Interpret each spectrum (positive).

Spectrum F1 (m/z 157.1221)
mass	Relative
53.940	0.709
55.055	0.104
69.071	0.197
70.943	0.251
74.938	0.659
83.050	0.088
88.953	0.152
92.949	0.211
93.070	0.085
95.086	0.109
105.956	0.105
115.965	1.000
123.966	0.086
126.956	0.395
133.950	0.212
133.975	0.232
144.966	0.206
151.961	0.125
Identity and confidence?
Best ion formula, uncertain: C9H17O2+. Some main peaks are unassigned, so the spectrum may be mixed. Observed at 0.2 min.

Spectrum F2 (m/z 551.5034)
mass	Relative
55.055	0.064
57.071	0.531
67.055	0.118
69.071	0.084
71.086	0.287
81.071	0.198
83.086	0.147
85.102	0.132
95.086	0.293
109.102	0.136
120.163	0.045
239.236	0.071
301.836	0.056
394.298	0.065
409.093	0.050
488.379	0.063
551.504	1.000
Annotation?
Best ion formula, uncertain: C35H67O4+. Observed at 0.1 min.
Peak formulas, by exact mass: 551.504 C35H67O4+ precursor; 109.102 C8H13+; 95.086 C7H11+; 85.102 C6H13+; 83.086 C6H11+; 81.071 C6H9+; 71.086 C5H11+; 69.071 C5H9+; 67.055 C5H7+; 57.071 C4H9+; 55.055 C4H7+

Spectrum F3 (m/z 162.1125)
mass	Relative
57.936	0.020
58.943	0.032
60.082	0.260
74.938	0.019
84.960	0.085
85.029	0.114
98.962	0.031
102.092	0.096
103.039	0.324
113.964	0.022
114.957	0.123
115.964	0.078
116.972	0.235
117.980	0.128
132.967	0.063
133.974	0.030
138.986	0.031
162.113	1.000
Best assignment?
Best ion formula, uncertain: C7H16NO3+. A better scan would help confirm this. Observed at 0.3 min.
Peak formulas, by exact mass: 162.113 C7H16NO3+ precursor; 103.039 C4H7O3+ (C3H9N lost); 102.092 C5H12NO+ (C2H4O2 lost); 85.029 C4H5O2+ (C3H11NO lost); 60.082 C3H10N+

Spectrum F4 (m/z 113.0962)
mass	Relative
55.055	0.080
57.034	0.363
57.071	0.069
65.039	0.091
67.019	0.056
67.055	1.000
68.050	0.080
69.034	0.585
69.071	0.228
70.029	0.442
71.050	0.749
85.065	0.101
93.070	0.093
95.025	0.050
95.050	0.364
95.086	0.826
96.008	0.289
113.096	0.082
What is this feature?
Ion C7H13O+, likely [M+H]+ of C7H12O; structure open. Observed at 0.2 min.
Candidates for C7H12O [M+H]+, with the chance of each: 4-Heptenal, CCC=CCCC=O 26%; 2-methylcyclohexanone, CC1CCCCC1=O 7%; 1-Hepten-3-one, C=CC(=O)CCCC 5%; 1,6-Heptadien-4-ol, C=CCC(O)CC=C 3%; something else 59%
Peak formulas, by exact mass: 113.096 C7H13O+ precursor; 95.086 C7H11+ (H2O lost); 85.065 C5H9O+ (C2H4 lost); 71.050 C4H7O+ (C3H6 lost); 69.071 C5H9+ (C2H4O lost); 69.034 C4H5O+ (C3H8 lost); 67.055 C5H7+ (C2H6O lost); 65.039 C5H5+ (C2H8O lost); 57.071 C4H9+ (C3H4O lost); 57.034 C3H5O+ (C4H8 lost); 55.055 C4H7+ (C3H6O lost)

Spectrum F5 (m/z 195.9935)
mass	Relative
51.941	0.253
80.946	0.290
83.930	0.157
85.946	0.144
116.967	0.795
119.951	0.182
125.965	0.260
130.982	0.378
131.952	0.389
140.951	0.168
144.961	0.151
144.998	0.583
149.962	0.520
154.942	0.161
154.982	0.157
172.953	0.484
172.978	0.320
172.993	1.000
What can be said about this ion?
Likely inorganic or metal-containing ion. Observed at 0.3 min.

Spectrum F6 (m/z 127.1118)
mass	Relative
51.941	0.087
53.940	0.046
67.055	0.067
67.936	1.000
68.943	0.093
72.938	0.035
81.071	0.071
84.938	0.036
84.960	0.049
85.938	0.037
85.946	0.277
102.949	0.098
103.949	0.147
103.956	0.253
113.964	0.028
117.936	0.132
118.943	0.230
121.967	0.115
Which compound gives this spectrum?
Best ion formula, uncertain: C8H15O+. Some main peaks are unassigned, so the spectrum may be mixed. Observed at 0.2 min.

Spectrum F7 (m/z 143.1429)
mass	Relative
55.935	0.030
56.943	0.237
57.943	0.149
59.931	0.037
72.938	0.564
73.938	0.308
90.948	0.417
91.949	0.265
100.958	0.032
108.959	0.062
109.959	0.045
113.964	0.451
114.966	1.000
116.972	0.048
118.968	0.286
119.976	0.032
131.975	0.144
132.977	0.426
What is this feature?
Likely inorganic or metal-containing ion. Observed at 0.2 min.

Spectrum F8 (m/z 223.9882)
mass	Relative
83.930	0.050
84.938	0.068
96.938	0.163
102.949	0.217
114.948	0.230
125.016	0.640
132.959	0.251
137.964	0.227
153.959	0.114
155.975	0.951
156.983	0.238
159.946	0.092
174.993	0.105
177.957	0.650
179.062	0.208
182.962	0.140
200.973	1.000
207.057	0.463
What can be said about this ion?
Likely inorganic or metal-containing ion. Observed at 0.3 min.

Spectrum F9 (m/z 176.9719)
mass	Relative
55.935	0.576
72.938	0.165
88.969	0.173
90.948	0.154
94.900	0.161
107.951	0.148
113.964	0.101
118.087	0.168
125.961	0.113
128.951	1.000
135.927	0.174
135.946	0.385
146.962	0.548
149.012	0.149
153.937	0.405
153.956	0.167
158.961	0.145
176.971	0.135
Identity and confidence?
Likely inorganic or metal-containing ion. Observed at 0.3 min.

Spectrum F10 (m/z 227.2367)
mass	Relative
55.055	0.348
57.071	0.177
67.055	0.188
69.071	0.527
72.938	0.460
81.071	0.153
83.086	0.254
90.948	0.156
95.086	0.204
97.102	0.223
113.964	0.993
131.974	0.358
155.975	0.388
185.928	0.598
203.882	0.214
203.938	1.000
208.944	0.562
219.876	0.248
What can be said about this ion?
Ion formula C15H31O+; adduct and structure open. A better scan would help confirm this. Some main peaks are unassigned, so the spectrum may be mixed. Observed at 0.2 min.

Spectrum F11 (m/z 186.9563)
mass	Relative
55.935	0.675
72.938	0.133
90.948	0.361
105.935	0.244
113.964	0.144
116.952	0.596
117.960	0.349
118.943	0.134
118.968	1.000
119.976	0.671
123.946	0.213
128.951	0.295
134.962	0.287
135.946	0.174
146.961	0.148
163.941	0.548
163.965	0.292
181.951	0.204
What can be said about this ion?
Likely inorganic or metal-containing ion. Observed at 0.2 min.

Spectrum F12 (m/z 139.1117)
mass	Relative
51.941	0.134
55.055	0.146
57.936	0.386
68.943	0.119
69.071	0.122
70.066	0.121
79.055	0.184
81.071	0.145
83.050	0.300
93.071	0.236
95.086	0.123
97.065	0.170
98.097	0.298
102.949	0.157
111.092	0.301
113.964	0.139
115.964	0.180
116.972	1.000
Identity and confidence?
Mass differences fit C3H6 to 97.065, C2H6O to 93.071, C4H8 to 83.050. By mass alone: 111.092 C6H11N2+, 98.097 C6H12N+, 97.065 C6H9O+, 95.086 C7H11+, 93.071 C7H9+, 83.050 C5H7O+, 81.071 C6H9+, 79.055 C6H7+, 70.066 C4H8N+, 69.071 C5H9+. Formula: undetermined. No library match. Observed at 0.2 min.

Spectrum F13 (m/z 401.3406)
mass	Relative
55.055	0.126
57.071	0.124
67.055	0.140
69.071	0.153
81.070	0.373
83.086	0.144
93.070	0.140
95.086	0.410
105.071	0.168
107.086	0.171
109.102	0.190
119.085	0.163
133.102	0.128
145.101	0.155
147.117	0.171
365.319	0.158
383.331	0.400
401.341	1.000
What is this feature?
[M+H]+ of C27H44O2; a weak lead is 7-Oxocholesterol, CC(C)CCCC(C)C1CCC2C3C(=O)C=C4CC(O)CCC4(C)C3CCC12C or something close to it. Observed at 0.1 min.
Peak formulas, by exact mass: 401.341 C27H45O2+ precursor; 147.117 C11H15+; 145.101 C11H13+; 133.102 C10H13+; 119.085 C9H11+; 109.102 C8H13+; 107.086 C8H11+; 105.071 C8H9+; 95.086 C7H11+; 93.070 C7H9+; 83.086 C6H11+; 81.070 C6H9+; 69.071 C5H9+; 67.055 C5H7+; 57.071 C4H9+; 55.055 C4H7+

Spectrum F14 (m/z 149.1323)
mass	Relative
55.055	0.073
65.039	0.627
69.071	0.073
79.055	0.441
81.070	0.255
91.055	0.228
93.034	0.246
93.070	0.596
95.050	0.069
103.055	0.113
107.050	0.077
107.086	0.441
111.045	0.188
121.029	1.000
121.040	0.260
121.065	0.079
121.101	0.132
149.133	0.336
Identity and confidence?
Ion formula C11H17+; adduct and structure open. Observed at 0.2 min.
Peak formulas, by exact mass: 149.133 C11H17+ precursor; 121.101 C9H13+ (C2H4 lost); 107.086 C8H11+ (C3H6 lost); 93.070 C7H9+ (C4H8 lost); 91.055 C7H7+ (C4H10 lost); 81.070 C6H9+ (C5H8 lost); 79.055 C6H7+ (C5H10 lost); 69.071 C5H9+ (C6H8 lost); 65.039 C5H5+ (C6H12 lost); 55.055 C4H7+ (C7H10 lost)

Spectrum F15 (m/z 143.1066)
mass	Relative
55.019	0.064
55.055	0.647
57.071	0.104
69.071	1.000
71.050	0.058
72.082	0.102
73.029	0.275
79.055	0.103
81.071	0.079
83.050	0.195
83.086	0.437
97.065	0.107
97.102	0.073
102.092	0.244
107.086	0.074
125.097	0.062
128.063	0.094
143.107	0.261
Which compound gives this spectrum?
Ion C8H15O2+, likely [M+H]+ of C8H14O2; structure open. Observed at 0.2 min.
Candidates for C8H14O2 [M+H]+, with the chance of each: gamma-Octanolactone, CCCCC1CCC(=O)O1 21%; CCCC1CCCC(=O)O1 15%; 5-butan-2-yloxolan-2-one, CCC(C)C1CCC(=O)O1 3%; something else 61%
Peak formulas, by exact mass: 143.107 C8H15O2+ precursor; 125.097 C8H13O+ (H2O lost); 107.086 C8H11+ (2 H2O lost); 97.102 C7H13+ (CH2O2 lost); 97.065 C6H9O+ (C2H6O lost); 83.086 C6H11+ (C2H4O2 lost); 83.050 C5H7O+ (C3H8O lost); 81.071 C6H9+ (C2H6O2 lost); 79.055 C6H7+ (C2H8O2 lost); 73.029 C3H5O2+ (C5H10 lost); 71.050 C4H7O+ (C4H8O lost); 69.071 C5H9+ (C3H6O2 lost); 57.071 C4H9+ (C4H6O2 lost); 55.055 C4H7+ (C4H8O2 lost); 55.019 C3H3O+ (C5H12O lost)

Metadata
Acquired on: Q Exactive Plus
Sample: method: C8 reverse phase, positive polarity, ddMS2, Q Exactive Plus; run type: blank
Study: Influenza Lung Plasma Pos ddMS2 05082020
